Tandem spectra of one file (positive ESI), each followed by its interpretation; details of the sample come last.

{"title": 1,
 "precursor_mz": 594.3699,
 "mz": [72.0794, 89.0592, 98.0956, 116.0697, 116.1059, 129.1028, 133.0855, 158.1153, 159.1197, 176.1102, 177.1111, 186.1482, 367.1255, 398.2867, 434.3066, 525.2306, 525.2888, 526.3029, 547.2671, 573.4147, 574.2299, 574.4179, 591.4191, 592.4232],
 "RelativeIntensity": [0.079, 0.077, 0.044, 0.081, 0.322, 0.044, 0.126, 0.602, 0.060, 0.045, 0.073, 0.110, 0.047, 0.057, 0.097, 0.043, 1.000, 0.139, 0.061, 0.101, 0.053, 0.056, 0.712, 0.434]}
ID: Ion formula C25H56NO14+; adduct and structure open. A better scan would help confirm this. Some main peaks are unassigned, so the spectrum may be mixed. It comes off at 191 s.

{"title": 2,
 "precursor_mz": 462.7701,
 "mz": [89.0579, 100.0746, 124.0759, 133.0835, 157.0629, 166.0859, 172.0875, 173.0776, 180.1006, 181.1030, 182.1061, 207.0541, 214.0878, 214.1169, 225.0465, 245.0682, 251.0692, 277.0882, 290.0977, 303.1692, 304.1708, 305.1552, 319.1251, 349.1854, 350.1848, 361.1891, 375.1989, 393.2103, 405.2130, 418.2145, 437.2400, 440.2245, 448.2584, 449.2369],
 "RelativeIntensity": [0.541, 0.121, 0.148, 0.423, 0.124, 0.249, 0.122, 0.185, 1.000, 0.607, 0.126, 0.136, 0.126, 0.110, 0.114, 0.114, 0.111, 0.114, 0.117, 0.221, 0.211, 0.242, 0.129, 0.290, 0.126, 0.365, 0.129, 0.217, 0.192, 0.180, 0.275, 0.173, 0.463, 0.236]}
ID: Low-mass fragments fit 124.0759 C7H10NO+, 89.0579 C4H9O2+. It comes off at 220 s.

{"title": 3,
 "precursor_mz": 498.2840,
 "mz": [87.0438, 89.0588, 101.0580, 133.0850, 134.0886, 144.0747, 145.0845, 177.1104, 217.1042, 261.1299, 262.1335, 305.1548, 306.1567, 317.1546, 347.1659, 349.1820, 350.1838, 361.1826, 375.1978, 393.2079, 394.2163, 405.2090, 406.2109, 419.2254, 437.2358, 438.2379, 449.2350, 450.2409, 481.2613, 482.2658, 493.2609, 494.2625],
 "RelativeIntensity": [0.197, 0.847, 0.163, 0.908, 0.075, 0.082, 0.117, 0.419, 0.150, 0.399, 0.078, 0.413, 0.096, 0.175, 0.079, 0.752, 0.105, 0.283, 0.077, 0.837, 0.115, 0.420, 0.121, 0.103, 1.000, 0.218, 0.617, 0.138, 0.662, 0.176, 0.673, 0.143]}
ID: Low-mass fragments fit 144.0747 C5H10N3O2+, 89.0588 C4H9O2+, 87.0438 C4H7O2+. It comes off at 224 s.

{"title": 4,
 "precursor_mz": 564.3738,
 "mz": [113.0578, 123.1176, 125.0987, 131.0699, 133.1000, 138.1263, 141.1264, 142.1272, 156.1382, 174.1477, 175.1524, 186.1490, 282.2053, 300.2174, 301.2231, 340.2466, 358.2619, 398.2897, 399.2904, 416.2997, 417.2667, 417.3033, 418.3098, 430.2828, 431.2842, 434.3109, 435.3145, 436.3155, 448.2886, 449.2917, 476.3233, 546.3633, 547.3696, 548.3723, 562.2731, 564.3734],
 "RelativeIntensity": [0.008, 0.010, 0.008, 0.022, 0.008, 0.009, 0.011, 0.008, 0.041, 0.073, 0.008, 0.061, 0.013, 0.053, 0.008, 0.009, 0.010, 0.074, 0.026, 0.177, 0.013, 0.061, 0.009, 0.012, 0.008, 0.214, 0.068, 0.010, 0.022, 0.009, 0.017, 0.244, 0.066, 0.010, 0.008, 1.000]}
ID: Low-mass fragments fit 156.1382 C9H18NO+. It comes off at 194 s.

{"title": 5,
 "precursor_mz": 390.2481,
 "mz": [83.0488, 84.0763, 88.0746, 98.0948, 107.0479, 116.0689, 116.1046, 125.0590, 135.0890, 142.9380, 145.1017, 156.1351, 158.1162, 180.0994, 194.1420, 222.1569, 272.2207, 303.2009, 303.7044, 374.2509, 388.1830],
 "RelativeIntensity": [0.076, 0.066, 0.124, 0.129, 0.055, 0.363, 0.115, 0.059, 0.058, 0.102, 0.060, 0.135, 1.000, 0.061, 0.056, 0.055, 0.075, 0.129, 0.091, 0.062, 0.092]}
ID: Low-mass fragments fit 116.0689 C5H10NO2+, 98.0948 C6H12N+, 88.0746 C4H10NO+. Ranked ion formulas (unconfirmed): C19H36NO7+ 0.49. It comes off at 189 s.

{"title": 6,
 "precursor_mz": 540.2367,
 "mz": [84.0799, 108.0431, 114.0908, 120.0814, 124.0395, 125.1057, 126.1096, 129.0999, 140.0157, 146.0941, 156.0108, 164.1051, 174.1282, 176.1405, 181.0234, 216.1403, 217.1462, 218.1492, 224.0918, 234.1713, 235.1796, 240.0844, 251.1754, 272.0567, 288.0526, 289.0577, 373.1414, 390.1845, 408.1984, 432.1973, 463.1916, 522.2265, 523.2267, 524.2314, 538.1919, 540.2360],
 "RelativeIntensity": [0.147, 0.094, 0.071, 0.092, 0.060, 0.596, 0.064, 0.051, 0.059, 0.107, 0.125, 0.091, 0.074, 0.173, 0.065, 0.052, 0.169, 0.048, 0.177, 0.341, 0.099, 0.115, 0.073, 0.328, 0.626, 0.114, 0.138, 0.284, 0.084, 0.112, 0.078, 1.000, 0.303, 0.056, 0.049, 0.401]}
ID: Low-mass fragments fit 84.0799 C5H10N+. Ranked ion formulas (unconfirmed): C25H38N3O8S+ 0.23. It comes off at 182 s.

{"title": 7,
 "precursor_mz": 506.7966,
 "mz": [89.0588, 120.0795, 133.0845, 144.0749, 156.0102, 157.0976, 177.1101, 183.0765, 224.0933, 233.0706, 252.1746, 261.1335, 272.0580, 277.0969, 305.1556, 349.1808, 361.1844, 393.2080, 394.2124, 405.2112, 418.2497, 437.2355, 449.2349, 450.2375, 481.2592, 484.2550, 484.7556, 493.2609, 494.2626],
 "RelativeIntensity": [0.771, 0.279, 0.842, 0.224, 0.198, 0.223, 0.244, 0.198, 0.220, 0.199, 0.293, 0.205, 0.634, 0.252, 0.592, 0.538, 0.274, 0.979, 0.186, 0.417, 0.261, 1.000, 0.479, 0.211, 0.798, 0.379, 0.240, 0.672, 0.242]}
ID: Low-mass fragments fit 120.0795 C8H10N+, 89.0588 C4H9O2+. It comes off at 225 s.

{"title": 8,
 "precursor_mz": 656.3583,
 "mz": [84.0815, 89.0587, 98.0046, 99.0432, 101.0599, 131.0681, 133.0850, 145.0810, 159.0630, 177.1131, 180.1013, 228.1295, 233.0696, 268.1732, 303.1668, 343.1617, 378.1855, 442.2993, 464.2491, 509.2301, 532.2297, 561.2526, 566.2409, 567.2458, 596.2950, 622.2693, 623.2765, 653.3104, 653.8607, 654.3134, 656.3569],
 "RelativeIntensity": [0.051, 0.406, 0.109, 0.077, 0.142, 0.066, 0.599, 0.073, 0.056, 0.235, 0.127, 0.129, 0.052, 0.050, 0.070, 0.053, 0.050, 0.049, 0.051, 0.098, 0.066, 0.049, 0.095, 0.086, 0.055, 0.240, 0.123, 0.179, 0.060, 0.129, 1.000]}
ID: Low-mass fragments fit 101.0599 C5H9O2+, 89.0587 C4H9O2+. It comes off at 235 s.

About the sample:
Sample origin: Homo sapiens
MS platform: maXis
Preparation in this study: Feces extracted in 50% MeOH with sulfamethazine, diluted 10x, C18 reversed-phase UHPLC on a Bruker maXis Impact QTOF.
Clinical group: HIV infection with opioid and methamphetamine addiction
Treatment: no buffer
Extract: 50% methanol
Method: C18 RP-UHPLC, Bruker maXis Impact
Material: feces
Project: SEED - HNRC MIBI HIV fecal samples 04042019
